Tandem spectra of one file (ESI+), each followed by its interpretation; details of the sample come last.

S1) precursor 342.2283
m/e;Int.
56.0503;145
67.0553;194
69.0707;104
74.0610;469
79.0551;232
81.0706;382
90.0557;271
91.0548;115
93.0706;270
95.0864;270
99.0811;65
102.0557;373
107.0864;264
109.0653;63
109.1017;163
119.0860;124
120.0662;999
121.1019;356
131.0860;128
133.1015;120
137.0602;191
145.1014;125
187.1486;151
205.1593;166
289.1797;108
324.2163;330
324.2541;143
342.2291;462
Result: Likely formula C18H31NO5 ([M+H]+, ion C18H32NO5+). (p = 0.79). tR 915 s.
Assigned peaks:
  m/z 342.2291 precursor
  m/z 205.1593 C14H21O+
  m/z 187.1486 C14H19+
  m/z 145.1014 C11H13+
  m/z 137.0602 C8H9O2+
  m/z 133.1015 C10H13+
  m/z 131.0860 C10H11+
  m/z 121.1019 C9H13+
  m/z 120.0662 C4H10NO3+
  m/z 119.0860 C9H11+
  m/z 109.1017 C8H13+
  m/z 109.0653 C7H9O+
  m/z 107.0864 C8H11+
  m/z 102.0557 C4H8NO2+
  m/z 99.0811 C6H11O+
  m/z 95.0864 C7H11+
  m/z 93.0706 C7H9+
  m/z 91.0548 C7H7+
  m/z 90.0557 C3H8NO2+
  m/z 81.0706 C6H9+
  m/z 79.0551 C6H7+
  m/z 74.0610 C3H8NO+
  m/z 69.0707 C5H9+
  m/z 67.0553 C5H7+
  m/z 56.0503 C3H6N+

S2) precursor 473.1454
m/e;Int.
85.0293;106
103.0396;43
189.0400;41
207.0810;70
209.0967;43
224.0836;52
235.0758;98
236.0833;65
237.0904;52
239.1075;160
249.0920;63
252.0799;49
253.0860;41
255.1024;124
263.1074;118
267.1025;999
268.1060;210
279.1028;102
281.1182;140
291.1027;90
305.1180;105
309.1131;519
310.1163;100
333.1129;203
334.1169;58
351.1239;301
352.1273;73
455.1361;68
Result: Likely formula C24H24O10 ([M+H]+, ion C24H25O10+). (p = 0.77). tR 912 s.
Assigned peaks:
  m/z 455.1361 C24H23O9+
  m/z 351.1239 C21H19O5+
  m/z 309.1131 C19H17O4+
  m/z 305.1180 C20H17O3+
  m/z 291.1027 C19H15O3+
  m/z 281.1182 C18H17O3+
  m/z 279.1028 C18H15O3+
  m/z 267.1025 C17H15O3+
  m/z 263.1074 C18H15O2+
  m/z 255.1024 C16H15O3+
  m/z 249.0920 C17H13O2+
  m/z 239.1075 C16H15O2+
  m/z 235.0758 C16H11O2+
  m/z 209.0967 C15H13O+
  m/z 207.0810 C15H11O+
  m/z 189.0400 C7H9O6+
  m/z 103.0396 C4H7O3+
  m/z 85.0293 C4H5O2+

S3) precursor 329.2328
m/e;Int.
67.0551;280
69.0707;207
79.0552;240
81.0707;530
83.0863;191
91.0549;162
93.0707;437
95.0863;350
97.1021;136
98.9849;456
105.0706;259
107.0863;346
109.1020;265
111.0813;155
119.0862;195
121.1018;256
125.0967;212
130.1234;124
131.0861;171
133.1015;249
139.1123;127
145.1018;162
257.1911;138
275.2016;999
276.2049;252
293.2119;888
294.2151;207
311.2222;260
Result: A weak lead: FA 18:2;O3, C18H32O5, [M+H]+. (p = 0.55). tR 915 s.
Assigned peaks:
  m/z 293.2119 C18H29O3+
  m/z 275.2016 C18H27O2+
  m/z 257.1911 C18H25O+
  m/z 145.1018 C11H13+
  m/z 139.1123 C9H15O+
  m/z 133.1015 C10H13+
  m/z 131.0861 C10H11+
  m/z 125.0967 C8H13O+
  m/z 121.1018 C9H13+
  m/z 119.0862 C9H11+
  m/z 111.0813 C7H11O+
  m/z 109.1020 C8H13+
  m/z 107.0863 C8H11+
  m/z 105.0706 C8H9+
  m/z 97.1021 C7H13+
  m/z 95.0863 C7H11+
  m/z 93.0707 C7H9+
  m/z 91.0549 C7H7+
  m/z 83.0863 C6H11+
  m/z 81.0707 C6H9+
  m/z 79.0552 C6H7+
  m/z 69.0707 C5H9+
  m/z 67.0551 C5H7+

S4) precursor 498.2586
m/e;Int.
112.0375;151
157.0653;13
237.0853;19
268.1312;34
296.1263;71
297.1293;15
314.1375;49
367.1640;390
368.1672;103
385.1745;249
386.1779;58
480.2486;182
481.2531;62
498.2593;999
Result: Likely formula C25H37N3O6 ([M+Na]+, ion C25H37N3NaO6+). (p = 0.77). tR 914 s.
Assigned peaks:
  m/z 498.2593 precursor
  m/z 480.2486 C25H35N3NaO5+
  m/z 385.1745 C19H26N2NaO5+
  m/z 367.1640 C19H24N2NaO4+
  m/z 314.1375 C16H21NNaO4+
  m/z 268.1312 C12H18N3O4+
  m/z 237.0853 C9H14N2NaO4+
  m/z 112.0375 C3H7NNaO2+

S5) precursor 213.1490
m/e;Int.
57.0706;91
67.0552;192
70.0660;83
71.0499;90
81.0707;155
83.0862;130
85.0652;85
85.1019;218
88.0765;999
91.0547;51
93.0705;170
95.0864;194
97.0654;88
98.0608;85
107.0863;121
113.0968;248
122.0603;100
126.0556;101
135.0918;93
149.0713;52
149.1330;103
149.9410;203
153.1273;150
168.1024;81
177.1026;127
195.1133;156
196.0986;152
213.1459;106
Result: Ion formula C12H21O3+; adduct and structure open. tR 916 s.

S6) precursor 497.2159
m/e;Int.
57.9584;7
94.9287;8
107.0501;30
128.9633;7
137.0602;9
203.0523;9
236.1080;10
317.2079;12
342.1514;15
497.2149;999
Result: Ion formula probably C26H34NaO8+. A better scan would help confirm this. tR 910 s.

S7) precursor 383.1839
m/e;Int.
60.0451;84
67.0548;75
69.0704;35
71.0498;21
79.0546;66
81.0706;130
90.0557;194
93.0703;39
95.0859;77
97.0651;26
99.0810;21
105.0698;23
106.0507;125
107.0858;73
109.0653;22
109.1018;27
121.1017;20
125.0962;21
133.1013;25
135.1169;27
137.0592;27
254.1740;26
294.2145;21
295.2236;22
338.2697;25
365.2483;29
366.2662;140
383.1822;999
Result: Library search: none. No confident formula. Low-mass fragments fit 121.1017 C9H13+, 109.1018 C8H13+, 109.0653 C7H9O+, 107.0858 C8H11+, 106.0507 C3H8NO3+, 99.0810 C6H11O+, 97.0651 C6H9O+, 95.0859 C7H11+, 93.0703 C7H9+, 90.0557 C3H8NO2+, 81.0706 C6H9+, 79.0546 C6H7+, 71.0498 C4H7O+, 69.0704 C5H9+, 67.0548 C5H7+, 60.0451 C2H6NO+. tR 913 s.

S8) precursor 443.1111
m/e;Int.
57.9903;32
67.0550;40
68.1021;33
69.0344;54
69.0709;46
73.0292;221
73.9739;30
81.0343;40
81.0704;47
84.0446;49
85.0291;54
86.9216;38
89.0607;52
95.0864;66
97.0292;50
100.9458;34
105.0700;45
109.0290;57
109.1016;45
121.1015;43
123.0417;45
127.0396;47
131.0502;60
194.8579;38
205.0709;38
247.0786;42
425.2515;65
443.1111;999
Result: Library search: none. No confident formula. Low-mass fragments fit 127.0396 C6H7O3+, 121.1015 C9H13+, 109.1016 C8H13+, 109.0290 C6H5O2+, 105.0700 C8H9+, 97.0292 C5H5O2+, 95.0864 C7H11+, 85.0291 C4H5O2+, 84.0446 C4H6NO+, 81.0704 C6H9+, 81.0343 C5H5O+, 73.0292 C3H5O2+, 67.0550 C5H7+. Possible markers: 84.0446 (glutamate or glutamine fragment). tR 909 s.

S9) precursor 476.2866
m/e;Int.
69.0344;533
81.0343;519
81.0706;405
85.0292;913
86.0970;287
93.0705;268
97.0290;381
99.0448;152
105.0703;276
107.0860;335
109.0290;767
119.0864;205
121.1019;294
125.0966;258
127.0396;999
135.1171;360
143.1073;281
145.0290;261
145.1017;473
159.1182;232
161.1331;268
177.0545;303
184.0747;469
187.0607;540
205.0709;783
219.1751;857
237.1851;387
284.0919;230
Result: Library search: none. No confident formula. Low-mass fragments fit 161.1331 C12H17+, 145.1017 C11H13+, 143.1073 C8H15O2+, 135.1171 C10H15+, 127.0396 C6H7O3+, 125.0966 C8H13O+, 121.1019 C9H13+, 119.0864 C9H11+, 109.0290 C6H5O2+, 107.0860 C8H11+, 105.0703 C8H9+, 99.0448 C5H7O2+, 97.0290 C5H5O2+, 93.0705 C7H9+, 86.0970 C5H12N+, 85.0292 C4H5O2+, 81.0706 C6H9+, 81.0343 C5H5O+. tR 911 s.

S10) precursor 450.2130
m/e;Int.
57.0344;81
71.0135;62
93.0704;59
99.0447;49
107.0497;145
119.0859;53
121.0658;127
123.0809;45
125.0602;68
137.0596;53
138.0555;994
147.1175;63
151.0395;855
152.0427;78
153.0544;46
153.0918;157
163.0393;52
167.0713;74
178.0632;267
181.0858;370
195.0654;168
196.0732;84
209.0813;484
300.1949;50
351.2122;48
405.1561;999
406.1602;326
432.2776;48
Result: Ion formula probably C23H32NO8+. (p = 0.61). tR 910 s.
Assigned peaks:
  m/z 405.1561 C21H25O8+
  m/z 209.0813 C11H13O4+
  m/z 195.0654 C10H11O4+
  m/z 178.0632 C10H10O3+•
  m/z 167.0713 C9H11O3+
  m/z 163.0393 C9H7O3+
  m/z 153.0918 C9H13O2+
  m/z 151.0395 C8H7O3+
  m/z 147.1175 C11H15+
  m/z 137.0596 C8H9O2+
  m/z 125.0602 C7H9O2+
  m/z 123.0809 C8H11O+
  m/z 121.0658 C8H9O+
  m/z 119.0859 C9H11+
  m/z 107.0497 C7H7O+
  m/z 99.0447 C5H7O2+
  m/z 93.0704 C7H9+
  m/z 71.0135 C3H3O2+
  m/z 57.0344 C3H5O+

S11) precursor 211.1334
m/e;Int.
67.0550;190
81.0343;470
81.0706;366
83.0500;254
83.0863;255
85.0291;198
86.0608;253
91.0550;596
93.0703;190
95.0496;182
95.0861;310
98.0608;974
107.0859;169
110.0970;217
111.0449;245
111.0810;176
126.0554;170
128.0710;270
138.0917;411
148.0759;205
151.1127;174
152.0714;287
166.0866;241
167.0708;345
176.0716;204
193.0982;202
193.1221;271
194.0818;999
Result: Ion formula C12H19O3+; adduct and structure open. A better scan would help confirm this. tR 917 s.

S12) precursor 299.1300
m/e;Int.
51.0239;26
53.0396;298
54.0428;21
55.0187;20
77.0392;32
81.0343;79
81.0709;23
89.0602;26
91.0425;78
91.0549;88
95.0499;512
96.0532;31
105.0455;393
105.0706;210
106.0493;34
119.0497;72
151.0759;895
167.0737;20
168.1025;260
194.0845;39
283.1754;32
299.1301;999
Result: Ion formula C19H15N4+; adduct and structure open. tR 915 s.

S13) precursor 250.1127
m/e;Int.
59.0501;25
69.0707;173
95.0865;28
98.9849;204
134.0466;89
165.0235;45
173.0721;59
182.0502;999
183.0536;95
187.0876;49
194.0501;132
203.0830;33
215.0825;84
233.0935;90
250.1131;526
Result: Tentatively N-(3-methylbut-2-enyl)-2-methylsulfanyl-7H-purin-6-amine, CSc1nc(NCC=C(C)C)c2[nH]cnc2n1 (C11H15N5S, [M+H]+). (p = 0.58). tR 909 s.
Assigned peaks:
  m/z 250.1131 precursor
  m/z 194.0501 C7H8N5S+
  m/z 182.0502 C6H8N5S+
  m/z 165.0235 C6H5N4S+
  m/z 134.0466 C5H4N5+
  m/z 69.0707 C5H9+
Ranked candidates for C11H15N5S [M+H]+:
  N-(3-methylbut-2-enyl)-2-methylsulfanyl-7H-purin-6-amine, CSc1nc(NCC=C(C)C)c2[nH]cnc2n1 (0.58)
  something else (0.42)

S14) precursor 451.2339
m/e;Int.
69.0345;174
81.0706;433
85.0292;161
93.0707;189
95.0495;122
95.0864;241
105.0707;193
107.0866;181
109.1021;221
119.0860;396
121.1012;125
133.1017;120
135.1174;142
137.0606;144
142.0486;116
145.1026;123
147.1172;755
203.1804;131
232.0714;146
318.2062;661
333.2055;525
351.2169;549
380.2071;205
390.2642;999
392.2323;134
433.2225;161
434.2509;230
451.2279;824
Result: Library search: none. No confident formula. Low-mass fragments fit 147.1172 C11H15+, 137.0606 C8H9O2+, 135.1174 C10H15+, 133.1017 C10H13+, 119.0860 C9H11+, 109.1021 C8H13+, 107.0866 C8H11+, 105.0707 C8H9+, 95.0864 C7H11+, 95.0495 C6H7O+, 93.0707 C7H9+, 85.0292 C4H5O2+, 81.0706 C6H9+. tR 915 s.

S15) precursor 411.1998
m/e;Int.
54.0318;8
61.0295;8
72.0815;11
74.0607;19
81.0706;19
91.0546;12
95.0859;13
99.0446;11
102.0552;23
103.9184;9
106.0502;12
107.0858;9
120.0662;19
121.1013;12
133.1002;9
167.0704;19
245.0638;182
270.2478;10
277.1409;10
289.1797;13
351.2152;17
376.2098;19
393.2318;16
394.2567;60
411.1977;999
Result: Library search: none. No confident formula. Low-mass fragments fit 120.0662 C4H10NO3+, 107.0858 C8H11+, 106.0502 C3H8NO3+, 102.0552 C4H8NO2+, 99.0446 C5H7O2+, 95.0859 C7H11+, 91.0546 C7H7+, 81.0706 C6H9+, 74.0607 C3H8NO+, 72.0815 C4H10N+. tR 910 s.

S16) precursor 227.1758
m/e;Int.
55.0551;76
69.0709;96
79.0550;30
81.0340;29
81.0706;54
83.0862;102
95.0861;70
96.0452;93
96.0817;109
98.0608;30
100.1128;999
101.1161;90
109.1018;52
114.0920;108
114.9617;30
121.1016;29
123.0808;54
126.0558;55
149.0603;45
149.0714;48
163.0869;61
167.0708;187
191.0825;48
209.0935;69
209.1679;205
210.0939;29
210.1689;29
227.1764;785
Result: Ion formula probably C12H23N2O2+. (p = 0.84). tR 914 s.
Assigned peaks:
  m/z 227.1764 precursor
  m/z 126.0558 C6H8NO2+
  m/z 123.0808 C8H11O+
  m/z 114.0920 C6H12NO+
  m/z 109.1018 C8H13+
  m/z 100.1128 C6H14N+
  m/z 96.0817 C6H10N+
  m/z 96.0452 C5H6NO+
  m/z 95.0861 C7H11+
  m/z 83.0862 C6H11+
  m/z 81.0706 C6H9+
  m/z 69.0709 C5H9+
  m/z 55.0551 C4H7+

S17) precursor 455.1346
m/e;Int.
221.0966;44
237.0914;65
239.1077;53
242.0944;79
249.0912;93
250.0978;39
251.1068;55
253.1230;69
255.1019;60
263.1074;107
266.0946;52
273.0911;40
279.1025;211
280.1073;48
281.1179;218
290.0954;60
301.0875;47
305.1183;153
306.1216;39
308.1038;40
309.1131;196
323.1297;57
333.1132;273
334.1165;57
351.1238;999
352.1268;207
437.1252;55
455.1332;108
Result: Ion formula probably C24H23O9+. (p = 0.77). tR 912 s.
Assigned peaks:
  m/z 455.1332 precursor
  m/z 437.1252 C24H21O8+
  m/z 351.1238 C21H19O5+
  m/z 333.1132 C21H17O4+
  m/z 323.1297 C20H19O4+
  m/z 309.1131 C19H17O4+
  m/z 305.1183 C20H17O3+
  m/z 301.0875 C20H13O3+
  m/z 281.1179 C18H17O3+
  m/z 279.1025 C18H15O3+
  m/z 263.1074 C18H15O2+
  m/z 253.1230 C17H17O2+
  m/z 239.1077 C16H15O2+
  m/z 237.0914 C16H13O2+
  m/z 221.0966 C16H13O+

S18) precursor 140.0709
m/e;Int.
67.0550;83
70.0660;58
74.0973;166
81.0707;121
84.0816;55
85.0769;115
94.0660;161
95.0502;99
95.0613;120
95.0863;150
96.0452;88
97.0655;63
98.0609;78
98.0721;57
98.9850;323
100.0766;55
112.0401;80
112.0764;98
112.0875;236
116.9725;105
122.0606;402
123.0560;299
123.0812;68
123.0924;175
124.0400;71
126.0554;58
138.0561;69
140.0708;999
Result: Ion formula C7H10NO2+; adduct and structure open. tR 910 s.

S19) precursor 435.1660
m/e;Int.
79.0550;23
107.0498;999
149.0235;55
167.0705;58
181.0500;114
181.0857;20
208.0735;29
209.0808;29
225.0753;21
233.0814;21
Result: Likely formula C22H26O9 ([M+H]+, ion C22H27O9+). (p = 0.89). tR 909 s.
Assigned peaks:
  m/z 181.0500 C9H9O4+
  m/z 167.0705 C9H11O3+
  m/z 149.0235 C8H5O3+
  m/z 107.0498 C7H7O+

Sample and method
Sample origin: Cyrtopodium glutiniferum
Instrument: Q Exactive Plus
Preparation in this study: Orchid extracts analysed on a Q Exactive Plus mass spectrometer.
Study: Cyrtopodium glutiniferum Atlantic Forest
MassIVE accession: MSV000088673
